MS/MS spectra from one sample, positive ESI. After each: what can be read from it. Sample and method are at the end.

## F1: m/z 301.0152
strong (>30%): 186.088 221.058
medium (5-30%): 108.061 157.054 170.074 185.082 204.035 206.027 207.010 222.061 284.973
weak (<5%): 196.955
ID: Precursor loses SO3 to 221.058. Candidate ion formulas, none certain: C10H10ClN4O3S+, score 0.21. It comes off at 71 s.

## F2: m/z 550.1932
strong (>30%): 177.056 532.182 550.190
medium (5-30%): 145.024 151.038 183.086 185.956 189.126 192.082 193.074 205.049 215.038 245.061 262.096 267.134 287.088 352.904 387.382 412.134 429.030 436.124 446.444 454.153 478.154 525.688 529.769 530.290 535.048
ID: Precursor loses H2O to 532.182. Candidate ion formulas, none certain: C19H37NO15P+, score 0.10. It comes off at 126 s.

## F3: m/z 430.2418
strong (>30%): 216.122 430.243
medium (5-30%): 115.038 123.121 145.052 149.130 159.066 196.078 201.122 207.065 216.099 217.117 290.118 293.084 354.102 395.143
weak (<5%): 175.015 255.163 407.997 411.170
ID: Likely COC(=O)CCC(=O)OCCN1C(C)(C)CC(OC(=O)CCC(=O)OC)CC1(C)C (C21H35NO8, [M+H]+). This scan alone may not settle the call. It comes off at 152 s.
Assigned peaks: 430.243 C21H36NO8+ precursor; 216.122 C10H18NO4+; 207.065 C11H11O4+; 159.066 C7H11O4+ (*CCOC(=O)CCC(=O)OC); 115.038 C5H7O3+ (*C(=O)CCC(=O)OC)
Ranked candidates for C21H35NO8 [M+H]+: COC(=O)CCC(=O)OCCN1C(C)(C)CC(OC(=O)CCC(=O)OC)CC1(C)C (73%); not listed (27%)

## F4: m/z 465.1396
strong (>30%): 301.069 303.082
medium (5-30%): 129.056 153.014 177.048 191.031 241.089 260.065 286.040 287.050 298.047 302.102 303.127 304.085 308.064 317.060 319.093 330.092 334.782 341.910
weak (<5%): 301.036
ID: Tentative composition C22H25O11+. May be an in-source fragment. It comes off at 168 s.
Assigned peaks: 319.093 C20H15O4+ (loss of C2H10O7); 301.069 C16H13O6+ (loss of C6H12O5); 241.089 C8H17O8+

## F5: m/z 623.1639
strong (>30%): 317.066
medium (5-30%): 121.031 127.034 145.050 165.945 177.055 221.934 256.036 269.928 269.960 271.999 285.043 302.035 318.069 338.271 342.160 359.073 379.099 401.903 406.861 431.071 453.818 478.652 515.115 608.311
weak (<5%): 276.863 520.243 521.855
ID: Ion C28H31O16+, likely [M+H]+ of C28H30O16; structure open. It comes off at 178 s.
Assigned peaks: 515.115 C25H23O12+ (loss of C3H8O4); 359.073 C18H15O8+; 317.066 C16H13O7+; 285.043 C8H13O11+; 177.055 C10H9O3+; 145.050 C6H9O4+

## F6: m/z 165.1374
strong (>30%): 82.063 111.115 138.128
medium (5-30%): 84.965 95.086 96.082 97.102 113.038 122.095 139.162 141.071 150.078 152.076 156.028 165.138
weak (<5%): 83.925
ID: Tentative composition C10H17N2+. This scan alone may not settle the call. Much of the strong signal is not assigned to this ion. It comes off at 265 s.

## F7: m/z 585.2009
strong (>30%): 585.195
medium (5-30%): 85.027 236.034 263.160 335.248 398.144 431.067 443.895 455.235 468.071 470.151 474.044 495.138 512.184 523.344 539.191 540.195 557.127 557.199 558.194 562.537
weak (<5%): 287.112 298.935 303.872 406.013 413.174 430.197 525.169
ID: Precursor loses CH2O2 to 539.191. It comes off at 401 s.

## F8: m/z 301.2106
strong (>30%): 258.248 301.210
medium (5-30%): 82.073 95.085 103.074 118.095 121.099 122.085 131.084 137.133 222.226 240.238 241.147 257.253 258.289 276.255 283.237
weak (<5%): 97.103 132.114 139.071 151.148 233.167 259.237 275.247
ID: No annotation. It comes off at 607 s.

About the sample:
Organism or sample type: Citrus sinensis
Instrument: maXis 4G
This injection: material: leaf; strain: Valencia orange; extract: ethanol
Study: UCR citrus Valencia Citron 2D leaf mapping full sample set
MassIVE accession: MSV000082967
